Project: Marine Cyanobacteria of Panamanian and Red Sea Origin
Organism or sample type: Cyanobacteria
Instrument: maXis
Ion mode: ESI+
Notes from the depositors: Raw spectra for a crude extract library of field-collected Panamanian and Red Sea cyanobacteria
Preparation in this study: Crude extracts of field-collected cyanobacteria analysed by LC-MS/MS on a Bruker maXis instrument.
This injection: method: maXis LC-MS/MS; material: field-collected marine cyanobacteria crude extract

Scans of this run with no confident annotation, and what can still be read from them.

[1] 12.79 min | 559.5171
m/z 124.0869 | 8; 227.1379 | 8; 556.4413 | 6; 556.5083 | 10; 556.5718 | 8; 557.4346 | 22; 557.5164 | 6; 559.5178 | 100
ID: Tentative composition C34H68N2NaO2+. This ion alone may not settle the call.

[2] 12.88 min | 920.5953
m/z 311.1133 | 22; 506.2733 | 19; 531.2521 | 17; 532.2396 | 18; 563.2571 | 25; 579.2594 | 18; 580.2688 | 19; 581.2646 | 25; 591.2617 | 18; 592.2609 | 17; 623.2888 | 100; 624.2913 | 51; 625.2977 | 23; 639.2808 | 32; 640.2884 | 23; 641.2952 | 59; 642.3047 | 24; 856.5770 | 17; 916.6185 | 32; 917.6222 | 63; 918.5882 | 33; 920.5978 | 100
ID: Tentative composition C55H78N5O7+. This ion alone may not settle the call. Confidence 0.56.
Fragment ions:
- 563.2571 C35H35N2O5+
- 579.2594 C34H35N4O5+
- 580.2688 C36H38NO6+
- 581.2646 C35H37N2O6+
- 591.2617 C35H35N4O5+
- 592.2609 C34H34N5O5+
- 623.2888 C36H39N4O6+
- 624.2913 C38H42NO7+
- 639.2808 C36H39N4O7+
- 641.2952 C36H41N4O7+
- 856.5770 C54H74N5O4+ (loss of CH2O2 + H2O)
- 920.5978 C55H78N5O7+ (precursor)

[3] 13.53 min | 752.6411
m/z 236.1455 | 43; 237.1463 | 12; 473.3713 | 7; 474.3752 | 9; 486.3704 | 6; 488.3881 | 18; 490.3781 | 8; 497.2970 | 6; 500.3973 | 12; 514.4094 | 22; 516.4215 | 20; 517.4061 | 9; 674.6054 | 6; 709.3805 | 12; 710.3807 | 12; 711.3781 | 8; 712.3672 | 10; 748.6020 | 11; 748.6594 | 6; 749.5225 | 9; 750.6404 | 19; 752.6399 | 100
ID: Tentative composition C45H86NO7+.

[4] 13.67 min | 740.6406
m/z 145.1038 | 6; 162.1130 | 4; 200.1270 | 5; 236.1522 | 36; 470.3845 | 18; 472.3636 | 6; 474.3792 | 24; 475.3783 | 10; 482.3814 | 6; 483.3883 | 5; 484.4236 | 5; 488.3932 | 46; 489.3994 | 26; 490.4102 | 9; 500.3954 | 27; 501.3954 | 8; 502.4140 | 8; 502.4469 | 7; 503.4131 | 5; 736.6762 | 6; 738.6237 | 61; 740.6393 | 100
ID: Composition C44H86NO7+; not identified further. Likely class: Glycerolipids. Confidence 1.00.
Fragment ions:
- 162.1130 C7H16NO3+
- 200.1270 C10H18NO3+
- 470.3845 C27H52NO5+
- 472.3636 C26H50NO6+
- 474.3792 C26H52NO6+
- 482.3814 C28H52NO5+
- 488.3932 C27H54NO6+
- 490.4102 C27H56NO6+
- 500.3954 C28H54NO6+
- 502.4140 C28H56NO6+
- 502.4469 C29H60NO5+
- 740.6393 C44H86NO7+ (precursor)

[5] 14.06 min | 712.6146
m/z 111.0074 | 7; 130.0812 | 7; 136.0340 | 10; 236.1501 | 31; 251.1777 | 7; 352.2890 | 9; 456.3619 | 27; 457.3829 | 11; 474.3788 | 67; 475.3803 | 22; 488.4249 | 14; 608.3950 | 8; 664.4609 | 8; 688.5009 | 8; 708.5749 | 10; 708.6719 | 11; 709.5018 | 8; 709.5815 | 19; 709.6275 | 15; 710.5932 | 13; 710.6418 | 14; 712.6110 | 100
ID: C42H82NO7+; most likely C42H81NO7 as [M+H]+. No structure assigned.

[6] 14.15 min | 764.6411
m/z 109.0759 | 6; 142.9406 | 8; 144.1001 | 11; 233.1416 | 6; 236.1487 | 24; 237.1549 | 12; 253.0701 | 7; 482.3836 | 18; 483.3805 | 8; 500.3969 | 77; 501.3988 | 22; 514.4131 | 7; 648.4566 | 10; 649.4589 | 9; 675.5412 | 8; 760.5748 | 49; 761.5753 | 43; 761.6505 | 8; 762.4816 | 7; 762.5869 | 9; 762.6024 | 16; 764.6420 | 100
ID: Tentative composition C46H86NO7+.

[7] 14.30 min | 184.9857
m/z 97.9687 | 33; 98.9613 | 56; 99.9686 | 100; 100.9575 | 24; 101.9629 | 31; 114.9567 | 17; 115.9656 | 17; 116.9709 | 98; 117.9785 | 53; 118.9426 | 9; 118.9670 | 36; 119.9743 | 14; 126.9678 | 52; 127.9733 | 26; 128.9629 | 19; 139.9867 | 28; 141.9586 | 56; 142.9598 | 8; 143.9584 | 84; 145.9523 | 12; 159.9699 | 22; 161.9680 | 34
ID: Likely inorganic or metal-containing ion. A better scan would help confirm this. Confidence 0.76.

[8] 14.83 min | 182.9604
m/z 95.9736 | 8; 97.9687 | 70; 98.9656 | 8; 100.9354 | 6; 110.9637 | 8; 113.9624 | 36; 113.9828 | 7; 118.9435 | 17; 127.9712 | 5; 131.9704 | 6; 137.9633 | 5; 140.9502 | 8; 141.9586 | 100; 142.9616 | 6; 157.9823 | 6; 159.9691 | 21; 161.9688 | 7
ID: Likely inorganic or metal-containing ion. Confidence 0.80.
